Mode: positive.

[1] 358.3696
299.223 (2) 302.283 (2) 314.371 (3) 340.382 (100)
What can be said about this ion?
Ion formula probably C22H48NO2+. This scan alone may not settle the call. Much of the strong signal is not assigned to this ion. Elutes at 1738 s.

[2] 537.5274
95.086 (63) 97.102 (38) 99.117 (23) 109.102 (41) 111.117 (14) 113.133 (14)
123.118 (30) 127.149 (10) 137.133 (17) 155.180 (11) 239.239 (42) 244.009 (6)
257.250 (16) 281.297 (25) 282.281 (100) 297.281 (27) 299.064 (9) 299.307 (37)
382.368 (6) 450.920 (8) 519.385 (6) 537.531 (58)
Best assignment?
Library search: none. No confident formula. Low-mass fragments fit 137.133 C10H17+, 127.149 C9H19+, 123.118 C9H15+, 113.133 C8H17+, 111.117 C8H15+, 109.102 C8H13+, 99.117 C7H15+, 97.102 C7H13+, 95.086 C7H11+. Elutes at 1718 s.

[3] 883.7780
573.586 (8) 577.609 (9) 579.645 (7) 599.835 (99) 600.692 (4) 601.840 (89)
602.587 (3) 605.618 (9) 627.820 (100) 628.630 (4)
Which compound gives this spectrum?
Ion formula C55H104NaO6+; adduct and structure open. This scan alone may not settle the call. Much of the strong signal is not assigned to this ion. Elutes at 1722 s.

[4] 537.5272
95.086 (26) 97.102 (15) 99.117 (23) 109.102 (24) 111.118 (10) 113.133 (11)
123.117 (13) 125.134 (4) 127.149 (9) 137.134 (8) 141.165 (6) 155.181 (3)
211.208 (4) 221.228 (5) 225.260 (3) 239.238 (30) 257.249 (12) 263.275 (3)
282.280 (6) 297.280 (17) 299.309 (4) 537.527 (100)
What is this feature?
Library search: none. Formula candidates: C35H69O3+ (score 0.89, explains 90%). If right, neutral C35H68O3, [M+H]+. Under C35H69O3+: peaks explained: 297.280 C19H37O2+, 263.275 C19H35+, 257.249 C16H33O2+, 239.238 C16H31O+, 225.260 C16H33+, 221.228 C16H29+, 211.208 C14H27O+, 155.181 C11H23+, 141.165 C10H21+, 137.134 C10H17+, 127.149 C9H19+, 125.134 C9H17+, 123.117 C9H15+, 113.133 C8H17+, 111.118 C8H15+, 109.102 C8H13+, 99.117 C7H15+, 97.102 C7H13+, 95.086 C7H11+. Elutes at 1742 s.

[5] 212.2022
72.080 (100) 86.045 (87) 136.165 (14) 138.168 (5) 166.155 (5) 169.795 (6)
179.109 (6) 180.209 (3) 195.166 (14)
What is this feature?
Ion formula probably C13H26NO+. Much of the strong signal is not assigned to this ion. Elutes at 1728 s.

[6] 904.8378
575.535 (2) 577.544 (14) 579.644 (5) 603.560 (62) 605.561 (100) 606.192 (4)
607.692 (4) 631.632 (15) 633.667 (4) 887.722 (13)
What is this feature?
Ion formula probably C57H110NO6+. This scan alone may not settle the call. Elutes at 1727 s.

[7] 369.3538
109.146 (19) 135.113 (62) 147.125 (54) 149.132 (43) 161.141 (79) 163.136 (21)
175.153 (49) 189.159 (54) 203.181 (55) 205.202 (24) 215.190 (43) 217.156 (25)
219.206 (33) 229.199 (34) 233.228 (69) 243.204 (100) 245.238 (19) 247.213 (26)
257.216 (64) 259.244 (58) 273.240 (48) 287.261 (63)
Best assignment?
Ion formula C27H45+; adduct and structure open. This scan alone may not settle the call. Much of the strong signal is not assigned to this ion. Elutes at 1744 s.

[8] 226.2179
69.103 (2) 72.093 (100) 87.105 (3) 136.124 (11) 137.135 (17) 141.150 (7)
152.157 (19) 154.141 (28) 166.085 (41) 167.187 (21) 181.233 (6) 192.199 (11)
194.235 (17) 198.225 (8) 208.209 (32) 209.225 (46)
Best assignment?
Ion formula probably C14H28NO+. Much of the strong signal is not assigned to this ion. Elutes at 1732 s.

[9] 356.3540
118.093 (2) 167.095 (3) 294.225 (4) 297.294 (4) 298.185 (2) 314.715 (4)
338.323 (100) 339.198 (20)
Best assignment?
Ion formula probably C22H46NO2+. Much of the strong signal is not assigned to this ion. Elutes at 1738 s.

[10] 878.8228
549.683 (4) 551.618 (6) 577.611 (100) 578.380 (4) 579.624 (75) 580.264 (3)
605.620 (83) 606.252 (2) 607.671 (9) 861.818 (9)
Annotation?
Ion formula probably C55H108NO6+. This scan alone may not settle the call. Elutes at 1729 s.

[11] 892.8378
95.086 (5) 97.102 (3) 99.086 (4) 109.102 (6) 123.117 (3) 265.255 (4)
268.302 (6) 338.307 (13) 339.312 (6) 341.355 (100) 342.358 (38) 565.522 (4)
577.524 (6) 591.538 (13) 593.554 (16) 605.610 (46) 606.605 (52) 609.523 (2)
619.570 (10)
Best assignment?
Ion formula C56H110NO6+; adduct and structure open. Elutes at 1731 s.

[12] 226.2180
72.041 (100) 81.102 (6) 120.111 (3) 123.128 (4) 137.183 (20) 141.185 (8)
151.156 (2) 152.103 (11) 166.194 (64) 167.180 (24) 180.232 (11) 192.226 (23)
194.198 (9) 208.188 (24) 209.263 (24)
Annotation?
Ion formula probably C14H28NO+. This scan alone may not settle the call. Much of the strong signal is not assigned to this ion. Elutes at 1745 s.

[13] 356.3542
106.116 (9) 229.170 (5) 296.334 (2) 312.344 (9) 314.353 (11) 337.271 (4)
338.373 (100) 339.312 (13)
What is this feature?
Ion formula C22H46NO2+; adduct and structure open. Much of the strong signal is not assigned to this ion. Elutes at 1746 s.

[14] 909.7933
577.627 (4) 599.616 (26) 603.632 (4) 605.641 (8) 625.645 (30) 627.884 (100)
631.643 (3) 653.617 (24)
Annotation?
Ion formula C57H106NaO6+; adduct and structure open. This scan alone may not settle the call. Elutes at 1720 s.

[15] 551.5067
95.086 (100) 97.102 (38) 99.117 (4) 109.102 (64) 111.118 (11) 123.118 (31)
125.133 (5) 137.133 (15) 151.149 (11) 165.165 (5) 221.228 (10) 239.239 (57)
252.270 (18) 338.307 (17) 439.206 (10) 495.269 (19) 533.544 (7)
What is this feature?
Ion formula C35H67O4+; adduct and structure open. Class: Glycerolipids. Estimated probability 1.00. Elutes at 1737 s.
Peak formulas, by exact mass: 95.086 C7H11+ | 97.102 C7H13+ | 109.102 C8H13+ | 111.118 C8H15+ | 123.118 C9H15+ | 125.133 C9H17+ | 137.133 C10H17+ | 151.149 C11H19+ | 165.165 C12H21+ | 221.228 C16H29+ | 239.239 C16H31O+

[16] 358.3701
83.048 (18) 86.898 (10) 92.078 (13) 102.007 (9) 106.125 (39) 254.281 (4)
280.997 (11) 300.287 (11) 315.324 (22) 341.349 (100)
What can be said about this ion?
Ion formula probably C22H48NO2+. Elutes at 1730 s.

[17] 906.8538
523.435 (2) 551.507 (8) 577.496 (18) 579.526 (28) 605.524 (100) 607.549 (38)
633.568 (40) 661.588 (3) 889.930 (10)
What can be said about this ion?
Ion formula C57H112NO6+; adduct and structure open. Much of the strong signal is not assigned to this ion. Elutes at 1748 s.

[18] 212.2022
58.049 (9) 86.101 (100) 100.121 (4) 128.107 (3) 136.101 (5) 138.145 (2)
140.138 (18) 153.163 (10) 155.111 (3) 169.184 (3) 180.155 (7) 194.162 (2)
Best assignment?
Ion formula probably C13H26NO+. This scan alone may not settle the call. Much of the strong signal is not assigned to this ion. Elutes at 1736 s.

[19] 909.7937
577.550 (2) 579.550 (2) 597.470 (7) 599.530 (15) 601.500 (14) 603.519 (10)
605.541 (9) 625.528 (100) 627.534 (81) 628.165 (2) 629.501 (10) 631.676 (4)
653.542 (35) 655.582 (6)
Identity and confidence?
Ion formula C57H106NaO6+; adduct and structure open. This scan alone may not settle the call. Elutes at 1730 s.

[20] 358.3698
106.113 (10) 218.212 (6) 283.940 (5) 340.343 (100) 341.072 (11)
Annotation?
Ion formula C22H48NO2+; adduct and structure open. Elutes at 1746 s.

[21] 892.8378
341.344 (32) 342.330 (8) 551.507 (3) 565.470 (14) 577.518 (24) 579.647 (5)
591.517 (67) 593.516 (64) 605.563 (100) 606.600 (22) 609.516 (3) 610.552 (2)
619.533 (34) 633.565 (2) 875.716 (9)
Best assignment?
Ion formula C56H110NO6+; adduct and structure open. Elutes at 1732 s.

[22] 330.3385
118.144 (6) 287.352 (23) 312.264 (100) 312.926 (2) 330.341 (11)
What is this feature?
Ion formula C20H44NO2+; adduct and structure open. Much of the strong signal is not assigned to this ion. Elutes at 1724 s.

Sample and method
Sample origin: Homo sapiens
Mass spectrometer: LTQ Orbitrap Velos
Preparation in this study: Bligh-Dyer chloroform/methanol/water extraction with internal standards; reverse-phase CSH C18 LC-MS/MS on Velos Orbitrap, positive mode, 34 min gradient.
This injection: treatment: viral protein NSP12 plasmid; time: 48 h; material: cells; strain: HEK293T
Title: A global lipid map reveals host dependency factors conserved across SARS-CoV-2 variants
